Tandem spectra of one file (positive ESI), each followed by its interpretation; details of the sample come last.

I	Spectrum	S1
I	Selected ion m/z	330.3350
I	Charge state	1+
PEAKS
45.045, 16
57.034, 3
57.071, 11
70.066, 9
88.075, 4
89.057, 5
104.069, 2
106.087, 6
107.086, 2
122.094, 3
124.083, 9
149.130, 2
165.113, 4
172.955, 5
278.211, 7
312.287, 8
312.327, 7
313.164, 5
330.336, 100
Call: Best ion formula, uncertain: C20H44NO2+.

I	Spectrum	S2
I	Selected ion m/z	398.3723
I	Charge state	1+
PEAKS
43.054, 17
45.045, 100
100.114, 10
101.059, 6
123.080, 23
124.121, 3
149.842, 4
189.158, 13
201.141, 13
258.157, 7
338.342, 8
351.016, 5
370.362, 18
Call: Fragments with one fitting formula: 43.054 C3H7+. Candidate ion formulas, none certain: C23H48N3O2+ (score 0.38, explains 55%).

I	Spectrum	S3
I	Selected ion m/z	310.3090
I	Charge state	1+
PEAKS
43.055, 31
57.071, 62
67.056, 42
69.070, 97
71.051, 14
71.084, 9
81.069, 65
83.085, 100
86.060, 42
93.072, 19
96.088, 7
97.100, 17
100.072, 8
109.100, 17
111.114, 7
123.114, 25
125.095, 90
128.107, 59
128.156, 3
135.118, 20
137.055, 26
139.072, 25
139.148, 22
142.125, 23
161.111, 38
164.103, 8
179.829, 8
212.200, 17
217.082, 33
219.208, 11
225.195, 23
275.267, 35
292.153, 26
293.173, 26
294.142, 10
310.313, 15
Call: A weak lead: FA 20:1 amide, C20H39NO, [M+H]+.
Annotated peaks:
- 310.313 C20H40NO+ (precursor)
- 212.200 C13H26NO+ (loss of C7H14)
- 139.148 C10H19+
- 135.118 C10H15+
- 128.107 C7H14NO+
- 125.095 C8H13O+
- 109.100 C8H13+
- 97.100 C7H13+
- 86.060 C4H8NO+
- 83.085 C6H11+
- 81.069 C6H9+
- 71.084 C5H11+
- 69.070 C5H9+
- 67.056 C5H7+
- 57.071 C4H9+
- 43.055 C3H7+

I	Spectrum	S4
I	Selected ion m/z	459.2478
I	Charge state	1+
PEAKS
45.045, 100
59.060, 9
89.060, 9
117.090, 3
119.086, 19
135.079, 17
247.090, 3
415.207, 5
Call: Fragments with one fitting formula: 119.086 C9H11+, 89.060 C4H9O2+, 59.060 C2H7N2+.

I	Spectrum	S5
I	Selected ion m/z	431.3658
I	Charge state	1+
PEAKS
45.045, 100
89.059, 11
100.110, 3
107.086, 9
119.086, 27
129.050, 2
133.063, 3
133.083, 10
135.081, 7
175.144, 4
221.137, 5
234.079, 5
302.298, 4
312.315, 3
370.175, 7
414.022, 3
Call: Fragments with one fitting formula: 119.086 C9H11+, 107.086 C8H11+, 89.059 C4H9O2+.

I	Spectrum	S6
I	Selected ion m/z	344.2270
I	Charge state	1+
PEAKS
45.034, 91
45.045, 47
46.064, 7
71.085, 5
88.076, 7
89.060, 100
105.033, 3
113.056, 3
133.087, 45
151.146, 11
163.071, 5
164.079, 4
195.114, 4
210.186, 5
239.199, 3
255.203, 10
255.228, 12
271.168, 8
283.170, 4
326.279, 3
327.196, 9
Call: Fragments with one fitting formula: 89.060 C4H9O2+, 88.076 C4H10NO+, 71.085 C5H11+, 46.064 C2H8N+, 45.034 C2H5O+. Possible markers: 89.060 (polyethylene glycol unit).

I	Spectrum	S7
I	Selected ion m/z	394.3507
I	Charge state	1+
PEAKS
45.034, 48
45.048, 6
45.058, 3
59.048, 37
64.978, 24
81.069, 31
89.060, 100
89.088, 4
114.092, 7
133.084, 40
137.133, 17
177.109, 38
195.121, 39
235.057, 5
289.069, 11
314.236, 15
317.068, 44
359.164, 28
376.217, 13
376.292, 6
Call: Fragments with one fitting formula: 137.133 C10H17+, 89.060 C4H9O2+, 59.048 C3H7O+, 45.034 C2H5O+. Possible markers: 89.060 (polyethylene glycol unit).

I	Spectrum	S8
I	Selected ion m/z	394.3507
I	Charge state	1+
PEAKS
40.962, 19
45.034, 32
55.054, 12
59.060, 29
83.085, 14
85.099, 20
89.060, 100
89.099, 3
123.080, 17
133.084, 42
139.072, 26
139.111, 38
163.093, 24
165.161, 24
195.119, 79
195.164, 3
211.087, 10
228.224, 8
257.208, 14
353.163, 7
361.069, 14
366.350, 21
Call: Best ion formula, uncertain: C21H48NO5+.

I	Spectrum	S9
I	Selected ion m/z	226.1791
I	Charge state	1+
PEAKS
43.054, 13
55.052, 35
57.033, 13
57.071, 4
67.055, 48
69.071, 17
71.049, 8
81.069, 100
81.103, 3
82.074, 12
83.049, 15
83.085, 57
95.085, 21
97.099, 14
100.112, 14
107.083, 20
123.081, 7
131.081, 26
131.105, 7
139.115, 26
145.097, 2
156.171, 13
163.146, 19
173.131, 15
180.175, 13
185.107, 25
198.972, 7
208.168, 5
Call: Likely formula C13H23NO2 ([M+H]+, ion C13H24NO2+).
Annotated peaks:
- 208.168 C13H22NO+ (loss of H2O)
- 180.175 C12H22N+ (loss of CH2O2)
- 173.131 C13H17+ (loss of 2 H2O + NH3)
- 123.081 C8H11O+
- 100.112 C6H14N+
- 95.085 C7H11+
- 83.085 C6H11+
- 83.049 C5H7O+
- 81.069 C6H9+
- 71.049 C4H7O+
- 69.071 C5H9+
- 67.055 C5H7+
- 57.071 C4H9+
- 57.033 C3H5O+
- 43.054 C3H7+

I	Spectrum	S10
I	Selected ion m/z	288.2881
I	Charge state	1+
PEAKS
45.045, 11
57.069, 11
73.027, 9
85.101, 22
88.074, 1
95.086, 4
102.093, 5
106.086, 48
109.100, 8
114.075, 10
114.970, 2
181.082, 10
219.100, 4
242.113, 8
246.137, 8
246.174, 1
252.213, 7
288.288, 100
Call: Best ion formula, uncertain: C17H38NO2+.
Candidates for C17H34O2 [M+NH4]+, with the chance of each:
- Methyl hexadecanoate, CCCCCCCCCCCCCCCC(=O)OC, p=0.30
- FA 17:0, CCCCCCCCCCCCCCCCC(=O)O, p=0.08
- other, p=0.62
Annotated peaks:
- 288.288 C17H38NO2+ (precursor)
- 109.100 C8H13+
- 106.086 C4H12NO2+
- 95.086 C7H11+
- 85.101 C6H13+
- 57.069 C4H9+

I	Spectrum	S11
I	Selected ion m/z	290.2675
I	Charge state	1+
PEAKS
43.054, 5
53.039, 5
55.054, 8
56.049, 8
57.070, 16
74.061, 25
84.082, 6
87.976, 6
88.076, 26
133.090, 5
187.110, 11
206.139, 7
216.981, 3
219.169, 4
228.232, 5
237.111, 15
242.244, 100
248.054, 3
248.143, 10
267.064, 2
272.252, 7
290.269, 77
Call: Best ion formula, uncertain: C16H36NO3+. This scan alone may not settle the call.

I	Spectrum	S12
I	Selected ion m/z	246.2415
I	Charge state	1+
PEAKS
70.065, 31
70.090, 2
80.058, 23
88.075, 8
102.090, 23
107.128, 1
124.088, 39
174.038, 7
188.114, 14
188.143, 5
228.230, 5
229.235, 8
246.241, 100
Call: The ion is C14H32NO2+.

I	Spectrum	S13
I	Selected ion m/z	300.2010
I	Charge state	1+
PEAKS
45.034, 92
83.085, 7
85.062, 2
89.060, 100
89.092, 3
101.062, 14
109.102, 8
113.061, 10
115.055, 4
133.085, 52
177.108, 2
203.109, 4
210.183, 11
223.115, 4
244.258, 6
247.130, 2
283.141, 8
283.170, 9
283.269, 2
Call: [M+NH4]+ of C12H26O7, probably Hexaethylene glycol, OCCOCCOCCOCCOCCOCCO.
Candidates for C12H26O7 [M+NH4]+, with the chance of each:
- Hexaethylene glycol, OCCOCCOCCOCCOCCOCCO, p=0.88
- other, p=0.12
Annotated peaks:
- 133.085 C6H13O3+
- 115.055 C9H7+
- 113.061 C6H9O2+
- 109.102 C8H13+
- 89.060 C4H9O2+
- 83.085 C6H11+
- 45.034 C2H5O+

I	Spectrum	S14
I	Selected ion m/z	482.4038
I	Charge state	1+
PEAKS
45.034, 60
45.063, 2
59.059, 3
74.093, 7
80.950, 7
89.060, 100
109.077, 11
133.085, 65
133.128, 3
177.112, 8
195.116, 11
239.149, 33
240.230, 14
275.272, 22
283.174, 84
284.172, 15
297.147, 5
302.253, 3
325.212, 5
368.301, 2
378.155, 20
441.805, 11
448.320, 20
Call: Likely formula C25H52O7 ([M+NH4]+, ion C25H56NO7+). Class: Organooxygen compounds.
Candidates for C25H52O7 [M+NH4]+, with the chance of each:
- CCCCCCCCCCCCCOCCOCCOCCOCCOCCOCCO, p=0.12
- CCCCCCCCCCCC(C)OCCOCCOCCOCCOCCOCCO (in silico), p=0.07
- other, p=0.81
Annotated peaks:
- 284.172 C11H26NO7+
- 283.174 C12H27O7+
- 240.230 C15H30NO+
- 239.149 C10H23O6+
- 45.034 C2H5O+

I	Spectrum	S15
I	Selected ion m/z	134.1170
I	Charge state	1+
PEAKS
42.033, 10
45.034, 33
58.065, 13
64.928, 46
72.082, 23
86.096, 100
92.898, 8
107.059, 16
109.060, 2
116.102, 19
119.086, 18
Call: Likely formula C6H15NO2 ([M+H]+, ion C6H16NO2+).
Annotated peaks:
- 86.096 C5H12N+ (loss of CH4O2)
- 72.082 C4H10N+ (loss of C2H6O2)
- 58.065 C3H8N+ (loss of C3H8O2)
- 45.034 C2H5O+ (loss of C4H11NO)
- 42.033 C2H4N+ (loss of C4H12O2)

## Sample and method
Sample origin: Homo sapiens
Instrument: 6545 Q-TOF LC/MS
Study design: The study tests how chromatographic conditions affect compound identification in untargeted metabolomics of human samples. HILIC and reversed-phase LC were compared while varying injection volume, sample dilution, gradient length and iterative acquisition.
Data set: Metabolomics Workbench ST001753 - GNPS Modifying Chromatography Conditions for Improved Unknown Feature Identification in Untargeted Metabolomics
